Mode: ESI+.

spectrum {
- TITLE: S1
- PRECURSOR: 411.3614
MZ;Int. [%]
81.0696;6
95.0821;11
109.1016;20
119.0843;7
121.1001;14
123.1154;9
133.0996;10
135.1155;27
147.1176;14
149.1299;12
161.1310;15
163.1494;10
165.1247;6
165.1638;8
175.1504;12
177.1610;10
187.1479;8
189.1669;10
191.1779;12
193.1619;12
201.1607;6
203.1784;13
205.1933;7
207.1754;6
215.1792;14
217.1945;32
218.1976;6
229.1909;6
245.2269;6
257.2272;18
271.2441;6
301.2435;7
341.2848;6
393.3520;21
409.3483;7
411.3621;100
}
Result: Ion formula C29H47O+; adduct and structure open. tR 600 s.

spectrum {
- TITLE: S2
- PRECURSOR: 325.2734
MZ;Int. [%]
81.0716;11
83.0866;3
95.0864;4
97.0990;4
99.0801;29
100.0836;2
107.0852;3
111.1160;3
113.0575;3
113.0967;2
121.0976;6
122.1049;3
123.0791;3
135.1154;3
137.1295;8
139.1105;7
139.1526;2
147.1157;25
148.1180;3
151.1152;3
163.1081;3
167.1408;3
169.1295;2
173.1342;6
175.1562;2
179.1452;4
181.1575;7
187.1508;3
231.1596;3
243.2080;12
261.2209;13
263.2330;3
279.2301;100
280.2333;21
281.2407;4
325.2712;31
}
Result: Ion formula C20H37O3+; adduct and structure open. This scan alone may not settle the call. Confidence 0.97. tR 604 s.
Peak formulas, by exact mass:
99.0801: C6H11O+
139.1105: C9H15O+
147.1157: C11H15+
181.1575: C12H21O+
261.2209: C18H29O+
279.2301: C18H31O2+
325.2712: precursor

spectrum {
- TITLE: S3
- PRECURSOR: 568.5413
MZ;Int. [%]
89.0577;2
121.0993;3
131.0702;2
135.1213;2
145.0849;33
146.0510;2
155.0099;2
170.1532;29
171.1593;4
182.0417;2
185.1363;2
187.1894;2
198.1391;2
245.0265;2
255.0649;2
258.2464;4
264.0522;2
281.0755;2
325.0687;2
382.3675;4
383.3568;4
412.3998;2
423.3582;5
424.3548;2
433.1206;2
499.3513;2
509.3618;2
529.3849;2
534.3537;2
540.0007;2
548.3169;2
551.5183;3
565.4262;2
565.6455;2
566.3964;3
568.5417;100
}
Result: Tentative formulas, best first: C34H70N3O3+ (score 0.56, explains 39%). The first would be C34H69N3O3 as [M+H]+. Assuming C34H70N3O3+: fragment formulas: 382.3675 C24H48NO2+, 170.1532 C10H20NO+, 145.0849 C7H13O3+, 131.0702 C6H11O3+. tR 601 s.

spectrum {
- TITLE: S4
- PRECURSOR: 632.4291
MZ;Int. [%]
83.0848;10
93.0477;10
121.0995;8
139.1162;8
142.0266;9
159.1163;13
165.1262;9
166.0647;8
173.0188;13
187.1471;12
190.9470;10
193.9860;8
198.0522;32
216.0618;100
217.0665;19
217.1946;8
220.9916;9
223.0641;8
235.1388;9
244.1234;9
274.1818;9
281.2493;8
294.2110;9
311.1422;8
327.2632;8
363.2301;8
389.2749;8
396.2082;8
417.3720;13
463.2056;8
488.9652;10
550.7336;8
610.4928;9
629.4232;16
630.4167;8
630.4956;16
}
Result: Tentative formulas, best first: C32H62N3O7S+ (score 0.23, explains 77%). Low-mass fragments fit 159.1163 C12H15+, 83.0848 C6H11+. tR 601 s.

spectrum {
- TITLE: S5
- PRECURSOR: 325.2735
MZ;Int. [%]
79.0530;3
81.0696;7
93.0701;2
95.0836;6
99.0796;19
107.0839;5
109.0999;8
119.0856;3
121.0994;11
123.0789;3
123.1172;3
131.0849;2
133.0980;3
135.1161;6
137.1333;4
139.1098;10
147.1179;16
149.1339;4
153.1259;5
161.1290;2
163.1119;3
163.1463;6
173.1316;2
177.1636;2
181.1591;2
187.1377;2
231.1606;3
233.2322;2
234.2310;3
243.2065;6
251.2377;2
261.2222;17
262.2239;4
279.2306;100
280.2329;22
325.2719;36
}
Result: Ion formula C20H37O3+; adduct and structure open. This scan alone may not settle the call. Confidence 0.97. tR 604 s.
Peak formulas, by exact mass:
81.0696: C6H9+
99.0796: C6H11O+
109.0999: C8H13+
135.1161: C10H15+
153.1259: C10H17O+
279.2306: C18H31O2+
325.2719: precursor

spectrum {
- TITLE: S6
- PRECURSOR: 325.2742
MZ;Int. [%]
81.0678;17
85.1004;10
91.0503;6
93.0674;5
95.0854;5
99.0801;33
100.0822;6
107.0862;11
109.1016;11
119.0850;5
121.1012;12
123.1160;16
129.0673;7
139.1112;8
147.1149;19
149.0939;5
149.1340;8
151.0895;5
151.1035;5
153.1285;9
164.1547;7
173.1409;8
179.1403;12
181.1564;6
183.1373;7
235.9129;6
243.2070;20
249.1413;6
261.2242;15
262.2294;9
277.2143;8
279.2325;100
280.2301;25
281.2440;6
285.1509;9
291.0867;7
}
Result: Ion formula C20H37O3+; adduct and structure open. This scan alone may not settle the call. tR 603 s.

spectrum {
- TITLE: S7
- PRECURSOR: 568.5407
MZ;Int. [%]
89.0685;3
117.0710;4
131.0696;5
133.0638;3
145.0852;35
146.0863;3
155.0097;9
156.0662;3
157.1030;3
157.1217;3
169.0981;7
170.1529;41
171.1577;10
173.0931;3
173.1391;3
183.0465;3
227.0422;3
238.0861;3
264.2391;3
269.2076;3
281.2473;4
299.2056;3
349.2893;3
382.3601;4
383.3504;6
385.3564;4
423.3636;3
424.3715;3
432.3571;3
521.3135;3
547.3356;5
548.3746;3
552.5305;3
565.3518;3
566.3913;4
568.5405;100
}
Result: Low-mass fragments fit 157.1217 C9H17O2+, 145.0852 C7H13O3+. tR 602 s.

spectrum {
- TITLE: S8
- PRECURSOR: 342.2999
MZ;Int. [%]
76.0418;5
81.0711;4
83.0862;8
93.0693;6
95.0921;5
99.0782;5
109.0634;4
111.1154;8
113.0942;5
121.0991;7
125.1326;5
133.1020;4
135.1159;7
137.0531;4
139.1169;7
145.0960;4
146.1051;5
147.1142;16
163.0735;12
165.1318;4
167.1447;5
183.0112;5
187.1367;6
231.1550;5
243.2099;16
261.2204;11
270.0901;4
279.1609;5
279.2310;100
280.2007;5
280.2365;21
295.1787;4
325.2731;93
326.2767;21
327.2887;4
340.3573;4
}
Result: Tentatively the lipid FA 18:2;O ethyl ester (C20H36O3, [M+NH4]+). Confidence 0.57. tR 604 s.
Peak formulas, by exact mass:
93.0693: C7H9+
109.0634: C7H9O+
111.1154: C8H15+
125.1326: C9H17+
135.1159: C10H15+
243.2099: C18H27+
261.2204: C18H29O+
279.2310: C18H31O2+
325.2731: C20H37O3+

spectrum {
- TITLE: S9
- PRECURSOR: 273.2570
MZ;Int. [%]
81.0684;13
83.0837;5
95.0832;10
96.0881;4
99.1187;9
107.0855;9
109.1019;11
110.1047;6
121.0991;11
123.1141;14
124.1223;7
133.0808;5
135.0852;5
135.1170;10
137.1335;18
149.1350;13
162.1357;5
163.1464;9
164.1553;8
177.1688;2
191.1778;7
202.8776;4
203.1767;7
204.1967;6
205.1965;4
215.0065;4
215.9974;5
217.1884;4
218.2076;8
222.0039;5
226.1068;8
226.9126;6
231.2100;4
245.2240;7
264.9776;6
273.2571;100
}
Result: Ion formula C20H33+; adduct and structure open. tR 604 s.

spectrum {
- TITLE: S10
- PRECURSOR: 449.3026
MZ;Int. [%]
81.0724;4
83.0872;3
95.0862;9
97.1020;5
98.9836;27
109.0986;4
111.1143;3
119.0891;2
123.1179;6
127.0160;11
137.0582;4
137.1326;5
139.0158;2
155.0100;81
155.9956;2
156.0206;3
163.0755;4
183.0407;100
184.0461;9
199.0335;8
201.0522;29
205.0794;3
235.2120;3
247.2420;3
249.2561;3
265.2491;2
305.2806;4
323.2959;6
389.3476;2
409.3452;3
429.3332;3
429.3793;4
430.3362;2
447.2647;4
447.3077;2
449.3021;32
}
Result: Ion formula probably C23H46O6P+. Confidence 0.58. tR 596 s.
Peak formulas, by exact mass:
98.9836: H4O4P+
127.0160: C2H8O4P+
137.1326: C10H17+
155.0100: C3H8O5P+
163.0755: C10H11O2+
183.0407: C5H12O5P+
201.0522: C5H14O6P+
449.3021: precursor
Chance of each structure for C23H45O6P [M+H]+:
CCCCCC=CCC=CCCCCCCCCOCC(O)COP(=O)(O)OCC (in silico) 0.10
CCCCCCCCC=CCCCCCCCC1OCC(COP(=O)(OC)OC)O1 0.05
none of these 0.85

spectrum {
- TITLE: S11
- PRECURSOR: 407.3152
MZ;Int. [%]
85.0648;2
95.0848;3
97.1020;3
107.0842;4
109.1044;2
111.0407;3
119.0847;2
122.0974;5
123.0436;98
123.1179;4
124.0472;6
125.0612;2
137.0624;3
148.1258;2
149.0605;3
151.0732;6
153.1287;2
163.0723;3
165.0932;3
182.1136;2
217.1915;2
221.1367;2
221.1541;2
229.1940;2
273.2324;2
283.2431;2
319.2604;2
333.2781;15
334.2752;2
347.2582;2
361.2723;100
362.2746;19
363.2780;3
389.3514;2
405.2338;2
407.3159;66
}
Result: Precursor loses C2H6O to 361.2723. Low-mass fragments fit 123.0436 C7H7O2+. tR 605 s.

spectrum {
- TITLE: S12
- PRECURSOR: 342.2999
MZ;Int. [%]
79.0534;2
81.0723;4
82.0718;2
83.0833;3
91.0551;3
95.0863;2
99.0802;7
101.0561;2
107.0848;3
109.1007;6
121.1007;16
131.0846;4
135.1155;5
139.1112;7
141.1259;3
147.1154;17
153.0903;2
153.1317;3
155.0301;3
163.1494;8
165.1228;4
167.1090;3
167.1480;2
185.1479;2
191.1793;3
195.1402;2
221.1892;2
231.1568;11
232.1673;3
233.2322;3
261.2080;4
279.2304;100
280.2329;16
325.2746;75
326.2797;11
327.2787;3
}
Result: Tentatively the lipid FA 18:2;O ethyl ester (C20H36O3, [M+NH4]+). Confidence 0.58. tR 605 s.
Peak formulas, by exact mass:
99.0802: C6H11O+
109.1007: C8H13+
121.1007: C9H13+
131.0846: C10H11+
135.1155: C10H15+
139.1112: C9H15O+
147.1154: C11H15+
279.2304: C18H31O2+

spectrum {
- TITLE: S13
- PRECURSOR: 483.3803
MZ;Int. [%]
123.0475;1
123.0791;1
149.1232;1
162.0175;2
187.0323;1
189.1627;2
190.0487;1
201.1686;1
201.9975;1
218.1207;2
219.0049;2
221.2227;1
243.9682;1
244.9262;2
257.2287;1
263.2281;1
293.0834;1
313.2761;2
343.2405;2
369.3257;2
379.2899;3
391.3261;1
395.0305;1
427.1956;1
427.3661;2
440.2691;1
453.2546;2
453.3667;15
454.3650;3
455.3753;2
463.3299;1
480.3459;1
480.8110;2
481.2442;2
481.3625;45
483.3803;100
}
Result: Ion formula probably C30H52NaO3+. tR 596 s.

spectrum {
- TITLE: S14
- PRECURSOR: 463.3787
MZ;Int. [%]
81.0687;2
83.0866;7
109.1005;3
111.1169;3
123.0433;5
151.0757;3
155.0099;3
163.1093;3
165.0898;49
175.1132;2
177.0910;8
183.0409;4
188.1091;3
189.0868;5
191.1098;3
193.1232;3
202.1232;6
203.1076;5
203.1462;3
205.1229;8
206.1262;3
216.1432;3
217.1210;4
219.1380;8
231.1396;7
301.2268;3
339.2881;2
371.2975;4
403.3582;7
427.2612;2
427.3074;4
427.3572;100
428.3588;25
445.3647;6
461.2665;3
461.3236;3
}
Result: Ion formula probably C29H51O4+. Another ion of the same compound would help confirm this. Confidence 0.77. tR 604 s.
Peak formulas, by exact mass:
123.0433: C7H7O2+
165.0898: C10H13O2+
177.0910: C11H13O2+
217.1210: C14H17O2+
219.1380: C14H19O2+
427.3572: C29H47O2+
445.3647: C29H49O3+

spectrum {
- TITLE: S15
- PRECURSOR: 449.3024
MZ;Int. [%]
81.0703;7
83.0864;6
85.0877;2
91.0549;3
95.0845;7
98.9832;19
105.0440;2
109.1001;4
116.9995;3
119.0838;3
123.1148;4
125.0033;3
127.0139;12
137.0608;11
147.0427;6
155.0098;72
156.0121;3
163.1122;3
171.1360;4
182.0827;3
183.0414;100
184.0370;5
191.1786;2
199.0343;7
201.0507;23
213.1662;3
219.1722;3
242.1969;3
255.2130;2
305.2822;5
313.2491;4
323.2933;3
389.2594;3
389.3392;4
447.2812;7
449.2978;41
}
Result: Ion formula probably C23H46O6P+. Confidence 0.58. tR 595 s.
Peak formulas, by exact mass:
81.0703: C6H9+
95.0845: C7H11+
98.9832: H4O4P+
147.0427: C9H7O2+
155.0098: C3H8O5P+
183.0414: C5H12O5P+
201.0507: C5H14O6P+
305.2822: C21H37O+
449.2978: precursor
Chance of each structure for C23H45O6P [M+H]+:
CCCCCC=CCC=CCCCCCCCCOCC(O)COP(=O)(O)OCC (in silico) 0.10
CCCCCCCCC=CCCCCCCCC1OCC(COP(=O)(OC)OC)O1 0.05
none of these 0.85

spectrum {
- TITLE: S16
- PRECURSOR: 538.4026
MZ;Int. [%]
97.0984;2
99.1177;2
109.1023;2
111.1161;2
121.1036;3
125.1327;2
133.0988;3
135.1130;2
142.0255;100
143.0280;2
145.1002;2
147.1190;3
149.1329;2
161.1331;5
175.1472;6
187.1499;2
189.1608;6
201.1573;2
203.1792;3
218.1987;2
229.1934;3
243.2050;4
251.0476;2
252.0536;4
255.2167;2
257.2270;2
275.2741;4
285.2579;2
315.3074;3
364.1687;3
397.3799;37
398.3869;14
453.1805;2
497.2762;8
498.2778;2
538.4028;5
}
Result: Tentatively CCC(CCC(C)C1CCC2C3CC=C4CC(OP(=O)(O)OCCN)CCC4(C)C3CCC12C)C(C)C (C31H56NO4P, [M+H]+). This scan alone may not settle the call. Confidence 0.60. tR 595 s.
Peak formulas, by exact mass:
142.0255: C2H9NO4P+
175.1472: C13H19+
397.3799: C29H49+
538.4028: precursor
Chance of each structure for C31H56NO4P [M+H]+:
CCC(CCC(C)C1CCC2C3CC=C4CC(OP(=O)(O)OCCN)CCC4(C)C3CCC12C)C(C)C 0.60
none of these 0.40

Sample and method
Source: Mus musculus
Instrument: Bruker impact HD (Q-TOF)
Preparation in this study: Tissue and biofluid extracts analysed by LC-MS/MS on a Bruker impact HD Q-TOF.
Time: embryonic day 17.5
Project: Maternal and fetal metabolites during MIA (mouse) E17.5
